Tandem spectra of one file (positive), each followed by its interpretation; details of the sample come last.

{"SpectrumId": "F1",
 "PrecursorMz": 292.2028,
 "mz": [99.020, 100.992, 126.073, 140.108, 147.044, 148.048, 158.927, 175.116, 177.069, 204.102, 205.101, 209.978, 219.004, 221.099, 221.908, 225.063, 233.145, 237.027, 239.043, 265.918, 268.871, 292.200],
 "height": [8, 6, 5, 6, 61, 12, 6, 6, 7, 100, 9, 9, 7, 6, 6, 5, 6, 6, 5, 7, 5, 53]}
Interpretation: Candidate ion formulas, none certain: C16H26N3O2+ (28% of fragment height). It comes off at 0.6 min.

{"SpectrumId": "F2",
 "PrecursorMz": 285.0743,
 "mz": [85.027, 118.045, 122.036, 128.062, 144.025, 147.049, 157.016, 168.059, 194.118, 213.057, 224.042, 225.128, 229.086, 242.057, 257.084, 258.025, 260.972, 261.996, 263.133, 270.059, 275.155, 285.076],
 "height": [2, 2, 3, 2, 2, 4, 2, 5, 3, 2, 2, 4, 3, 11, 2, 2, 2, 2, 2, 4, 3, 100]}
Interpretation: Tentative composition C16H13O5+. A better scan would help confirm this. It comes off at 3.4 min.

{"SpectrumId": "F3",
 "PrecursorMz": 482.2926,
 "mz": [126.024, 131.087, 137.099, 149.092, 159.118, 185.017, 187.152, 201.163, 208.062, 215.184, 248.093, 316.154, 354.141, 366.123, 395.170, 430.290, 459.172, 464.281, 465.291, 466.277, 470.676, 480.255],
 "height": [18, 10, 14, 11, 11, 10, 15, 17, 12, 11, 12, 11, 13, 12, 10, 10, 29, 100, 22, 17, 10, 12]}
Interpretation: Precursor loses H2O to 464.281. Fragments with one fitting formula: 159.118 C12H15+, 149.092 C5H13N2O3+. It comes off at 4.1 min.

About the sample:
Organism: Homo sapiens
MS platform: impact
Extract: ethanol-water (9:1)
Time: day 2
Material: feces
Clinical group: healthy
Method: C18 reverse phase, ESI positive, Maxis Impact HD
Project: Malawi Legume Study
